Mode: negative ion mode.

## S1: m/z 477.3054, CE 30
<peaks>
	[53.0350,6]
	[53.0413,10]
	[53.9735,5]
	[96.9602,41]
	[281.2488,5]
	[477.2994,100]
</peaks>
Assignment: Likely CC(C)C(C)C=CC(C)C1CCC2C3CC=C4CC(OS(=O)(=O)O)CCC4(C)C3CCC12C or a close isomer (C28H46O4S, [M-H]-). Estimated probability 0.86. The spectrum may be mixed. Retention 6.7 min.
Annotated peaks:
m/z 96.9602 HO4S-
m/z 281.2488 C18H33O2-

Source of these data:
MS platform: Thermo Orbitrap Exploris 120
Method: negative ion mode
Treatment: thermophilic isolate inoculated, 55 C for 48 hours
Group: thermophile
Strain: isolate CR2
Material: sterilized milk culture
Run details: chromatography: Reversed phase; ACQUITY UPLC HSS T3 (150 x 2.1mm,1.8um)
Study: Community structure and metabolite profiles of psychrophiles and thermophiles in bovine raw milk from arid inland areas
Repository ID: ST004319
